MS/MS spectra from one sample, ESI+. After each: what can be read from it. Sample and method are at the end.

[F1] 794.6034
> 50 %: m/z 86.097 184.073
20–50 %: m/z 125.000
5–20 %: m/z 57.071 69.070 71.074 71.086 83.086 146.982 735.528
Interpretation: Best ion formula, uncertain: C44H86NNaO7P+. Another ion of the same compound would help confirm this. Retention time: 5.2 min.

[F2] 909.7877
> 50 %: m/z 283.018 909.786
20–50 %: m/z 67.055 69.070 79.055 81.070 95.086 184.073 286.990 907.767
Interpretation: By mass alone: 95.086 C7H11+, 81.070 C6H9+, 67.055 C5H7+. Retention time: 5.3 min.

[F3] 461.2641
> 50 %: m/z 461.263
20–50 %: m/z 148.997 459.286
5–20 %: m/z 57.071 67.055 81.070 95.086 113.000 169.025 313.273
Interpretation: Fragments: 313.273 C19H37O3+, 148.997 C2H7NaO4P+, 57.071 C4H9+. Likely formula C21H43O7P ([M+Na]+, ion C21H43NaO7P+). Retention time: 3.8 min.
Ranked candidates for C21H43O7P [M+Na]+: CCCCCCCCCCCCCCCC(=O)OCC(O)COP(=O)(O)OCC: 0.47; CCCCCCCCCCCCCCCC(=O)OCC(O)COP(=O)(OC)OC: 0.22; other: 0.31

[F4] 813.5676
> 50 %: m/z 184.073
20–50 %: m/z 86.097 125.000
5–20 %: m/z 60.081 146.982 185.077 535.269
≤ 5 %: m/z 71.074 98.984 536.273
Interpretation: By mass alone: 86.097 C5H12N+, 60.081 C3H10N+. Retention time: 5.2 min.

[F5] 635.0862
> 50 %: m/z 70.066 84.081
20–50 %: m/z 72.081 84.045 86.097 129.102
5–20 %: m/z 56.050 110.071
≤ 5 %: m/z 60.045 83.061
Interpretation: By mass alone: 86.097 C5H12N+, 84.081 C5H10N+, 70.066 C4H8N+. Possible markers: 86.097 (leucine or isoleucine immonium), 84.081 (lysine or pipecolate immonium), 70.066 (proline immonium). Retention time: 6.3 min.

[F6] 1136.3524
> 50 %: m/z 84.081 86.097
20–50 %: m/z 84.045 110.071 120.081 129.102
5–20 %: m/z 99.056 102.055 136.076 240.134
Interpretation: By mass alone: 86.097 C5H12N+, 84.081 C5H10N+, 84.045 C4H6NO+. Possible markers: 86.097 (leucine or isoleucine immonium), 84.081 (lysine or pipecolate immonium), 84.045 (glutamate or glutamine fragment). Retention time: 6.1 min.

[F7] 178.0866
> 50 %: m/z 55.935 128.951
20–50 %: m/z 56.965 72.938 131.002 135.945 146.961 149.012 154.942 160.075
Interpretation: Mass differences fit H2O to 160.075. Best ion formula, uncertain: C10H12NO2+. The call may need more than this one scan. Some main peaks are unassigned, so the spectrum may be mixed. Retention time: 7.0 min.

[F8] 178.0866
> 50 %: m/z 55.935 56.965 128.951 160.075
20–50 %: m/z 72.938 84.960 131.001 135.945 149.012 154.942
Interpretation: Mass differences fit H2O to 160.075. Best ion formula, uncertain: C10H12NO2+. This scan alone may not settle the call. Some main peaks are unassigned, so the spectrum may be mixed. Retention time: 6.6 min.

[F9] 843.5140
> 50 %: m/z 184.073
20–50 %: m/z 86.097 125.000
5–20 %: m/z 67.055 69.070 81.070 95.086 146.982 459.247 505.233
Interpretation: By mass alone: 86.097 C5H12N+, 81.070 C6H9+, 67.055 C5H7+. Retention time: 5.4 min.

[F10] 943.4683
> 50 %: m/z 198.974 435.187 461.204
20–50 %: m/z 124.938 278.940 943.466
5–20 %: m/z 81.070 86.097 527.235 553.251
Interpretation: By mass alone: 86.097 C5H12N+, 81.070 C6H9+. Possible markers: 86.097 (leucine or isoleucine immonium). Retention time: 5.6 min.

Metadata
Organism or sample type: Mus musculus
MS platform: Q Exactive Plus
Sample: intestine segment position: C; health: acute Chagas disease (T. cruzi infected); treatment: vehicle; material: large intestine tissue; time: 10 days of treatment
Title: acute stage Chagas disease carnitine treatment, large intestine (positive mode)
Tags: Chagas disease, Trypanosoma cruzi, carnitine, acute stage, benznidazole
